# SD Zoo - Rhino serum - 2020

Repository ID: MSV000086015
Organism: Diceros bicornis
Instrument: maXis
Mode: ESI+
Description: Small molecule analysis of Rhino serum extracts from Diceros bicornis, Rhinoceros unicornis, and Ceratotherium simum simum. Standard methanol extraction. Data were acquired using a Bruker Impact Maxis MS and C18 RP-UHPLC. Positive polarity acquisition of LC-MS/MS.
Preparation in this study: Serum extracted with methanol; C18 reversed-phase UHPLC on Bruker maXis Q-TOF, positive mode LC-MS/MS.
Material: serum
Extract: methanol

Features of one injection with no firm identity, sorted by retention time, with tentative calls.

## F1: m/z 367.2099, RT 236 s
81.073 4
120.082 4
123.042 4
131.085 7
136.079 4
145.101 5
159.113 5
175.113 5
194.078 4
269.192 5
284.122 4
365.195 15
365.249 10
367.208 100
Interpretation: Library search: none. No confident formula. By mass alone: 120.082 C8H10N+.

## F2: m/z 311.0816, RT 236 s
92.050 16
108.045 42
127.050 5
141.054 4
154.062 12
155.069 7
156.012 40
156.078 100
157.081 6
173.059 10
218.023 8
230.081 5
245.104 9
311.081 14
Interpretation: [M+H]+ of C12H14N4O4S, probably Sulfadimethoxine, COc1cc(NS(=O)(=O)c2ccc(N)cc2)nc(OC)n1. Likely class: Benzene and substituted derivatives. Confidence 0.79.
Ranked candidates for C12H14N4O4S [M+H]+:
- Sulfadimethoxine, COc1cc(NS(=O)(=O)c2ccc(N)cc2)nc(OC)n1, p=79%
- sulphamoprine, COc1cc(OC)nc(NS(=O)(=O)c2ccc(N)cc2)n1, p=9%
- Sulfadoxine, COc1ncnc(NS(=O)(=O)c2ccc(N)cc2)c1OC, p=5%
- other, p=7%
Peaks:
- 92.050: C6H6N+ (*c1ccc(N)cc1)
- 108.045: C6H6NO+
- 127.050: C5H7N2O2+ (loss of C7H8N2O2S)
- 154.062: C6H8N3O2+ (*Nc1cc(OC)nc(OC)n1)
- 156.012: C6H6NO2S+ (*S(=O)(=O)c1ccc(N)cc1)
- 156.078: C6H10N3O2+ (*Nc1cc(OC)nc(OC)n1)
- 218.023: C6H8N3O4S+ (*S(=O)(=O)Nc1cc(OC)nc(OC)n1)
- 245.104: C12H13N4O2+ (loss of H2O2S)
- 311.081: C12H15N4O4S+ precursor

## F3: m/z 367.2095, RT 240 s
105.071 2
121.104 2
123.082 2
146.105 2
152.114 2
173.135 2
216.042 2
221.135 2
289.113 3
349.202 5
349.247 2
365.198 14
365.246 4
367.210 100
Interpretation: Tentative composition C18H32NaO6+. This scan alone may not settle the call.

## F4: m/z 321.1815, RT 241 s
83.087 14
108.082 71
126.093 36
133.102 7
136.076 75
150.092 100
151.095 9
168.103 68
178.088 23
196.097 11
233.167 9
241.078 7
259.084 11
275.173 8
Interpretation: Ion C17H25N2O4+, likely [M+H]+ of C17H24N2O4; structure open. Confidence 0.88.
Peaks:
- 83.087: C6H11+
- 108.082: C7H10N+
- 126.093: C7H12NO+ (loss of C10H13NO3)
- 133.102: C10H13+ (loss of C7H12N2O4)
- 136.076: C8H10NO+ (loss of C9H15NO3)
- 150.092: C9H12NO+ (loss of C8H13NO3)
- 168.103: C9H14NO2+ (loss of C8H11NO2)
- 178.088: C10H12NO2+ (loss of C7H13NO2)
- 196.097: C10H14NO3+ (loss of C7H11NO)
- 233.167: C14H21N2O+ (loss of C3H4O3)

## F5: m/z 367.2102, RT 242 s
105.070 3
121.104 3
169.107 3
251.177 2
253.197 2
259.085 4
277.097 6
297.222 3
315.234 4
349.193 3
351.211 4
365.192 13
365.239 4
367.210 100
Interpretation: Tentative composition C18H32NaO6+. This scan alone may not settle the call.

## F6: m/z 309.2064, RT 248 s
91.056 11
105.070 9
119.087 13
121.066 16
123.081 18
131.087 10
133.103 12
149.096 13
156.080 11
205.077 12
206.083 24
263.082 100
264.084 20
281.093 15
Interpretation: Tentative composition C18H29O4+. This scan alone may not settle the call. Much of the strong signal is not assigned to this ion.

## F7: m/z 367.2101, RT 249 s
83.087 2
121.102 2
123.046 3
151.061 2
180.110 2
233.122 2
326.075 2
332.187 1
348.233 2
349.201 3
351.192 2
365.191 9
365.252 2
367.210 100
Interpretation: Tentative composition C18H32NaO6+. This scan alone may not settle the call.

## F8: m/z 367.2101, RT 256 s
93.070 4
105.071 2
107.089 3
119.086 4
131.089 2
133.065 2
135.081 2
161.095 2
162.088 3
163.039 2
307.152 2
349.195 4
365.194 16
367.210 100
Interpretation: Tentative composition C18H32NaO6+. This scan alone may not settle the call.

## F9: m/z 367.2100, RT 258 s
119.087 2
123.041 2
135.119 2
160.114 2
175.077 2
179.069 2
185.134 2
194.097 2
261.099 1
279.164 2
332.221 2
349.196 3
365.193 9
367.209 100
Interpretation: Tentative composition C18H32NaO6+. This scan alone may not settle the call.

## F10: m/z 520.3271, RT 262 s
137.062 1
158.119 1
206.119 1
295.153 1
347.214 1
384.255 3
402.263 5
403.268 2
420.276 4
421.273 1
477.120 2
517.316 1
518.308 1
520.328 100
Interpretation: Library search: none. No confident formula.

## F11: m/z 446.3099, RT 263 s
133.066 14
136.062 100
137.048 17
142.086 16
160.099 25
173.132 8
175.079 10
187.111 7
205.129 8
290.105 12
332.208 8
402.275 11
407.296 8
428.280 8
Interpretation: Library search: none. No confident formula.

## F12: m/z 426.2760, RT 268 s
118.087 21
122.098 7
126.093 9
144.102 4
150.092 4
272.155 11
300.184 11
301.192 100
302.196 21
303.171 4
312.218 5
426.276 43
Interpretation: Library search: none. No confident formula. By mass alone: 126.093 C7H12NO+, 122.098 C8H12N+, 118.087 C5H12NO2+.

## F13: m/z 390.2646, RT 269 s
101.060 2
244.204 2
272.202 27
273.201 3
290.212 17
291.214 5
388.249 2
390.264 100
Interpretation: Ion C23H36NO4+, likely [M+H]+ of C23H35NO4; structure open. Confidence 0.79.
Peaks:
- 101.060: C5H9O2+
- 272.202: C18H26NO+ (loss of C5H10O3)
- 290.212: C18H28NO2+ (loss of C5H8O2)
- 390.264: C23H36NO4+ precursor

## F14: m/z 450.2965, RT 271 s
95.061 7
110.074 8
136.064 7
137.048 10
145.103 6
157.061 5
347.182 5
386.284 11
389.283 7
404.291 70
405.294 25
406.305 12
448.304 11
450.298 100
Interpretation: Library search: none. No confident formula. Mass differences fit CH2O2 to 404.291. By mass alone: 95.061 C5H7N2+.

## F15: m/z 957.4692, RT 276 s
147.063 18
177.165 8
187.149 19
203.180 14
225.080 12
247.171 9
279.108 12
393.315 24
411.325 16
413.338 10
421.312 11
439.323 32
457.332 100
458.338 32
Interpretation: Tentatively CC1OC(OC2C(OC(=O)C34CCC(C)(C)CC3C3=CCC5C6(C)CC(O)C(OC7OC(C(=O)O)C(O)C(O)C7O)C(C)(C(=O)O)C6CCC5(C)C3(C)CC4)OCC(O)C2O)C(O)C(O)C1O or a related isomer (C47H72O20, [M+H]+). Likely class: Prenol lipids. Confidence 0.52.
Ranked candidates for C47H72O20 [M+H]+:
- CC1OC(OC2C(OC(=O)C34CCC(C)(C)CC3C3=CCC5C6(C)CC(O)C(OC7OC(C(=O)O)C(O)C(O)C7O)C(C)(C(=O)O)C6CCC5(C)C3(C)CC4)OCC(O)C2O)C(O)C(O)C1O, p=41%
- Celosin H, CC1(C)CCC2(C(=O)OC3OC(CO)C(O)C(O)C3O)CCC3(C)C(=CCC4C5(C)CC(O)C(OC6OC(C(=O)O)C(O)C(OC7OCC(O)C(O)C7O)C6O)C(C)(C=O)C5CCC43C)C2C1, p=3%
- CC1OC(OC(=O)C23CCC(C)(C)CC2C2=CCC4C5(C)CC(O)C(OC6OC(C(=O)O)C(O)C(O)C6O)C(C)(C(=O)O)C5CCC4(C)C2(C)CC3)C(OC2OCC(O)C(O)C2O)C(O)C1O (in silico), p=3%
- other, p=53%
Peaks:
- 177.165: C13H21+
- 187.149: C14H19+
- 203.180: C15H23+
- 247.171: C16H23O2+
- 279.108: C11H19O8+
- 393.315: C28H41O+
- 411.325: C28H43O2+
- 421.312: C29H41O2+
- 439.323: C29H43O3+
- 457.332: C29H45O4+
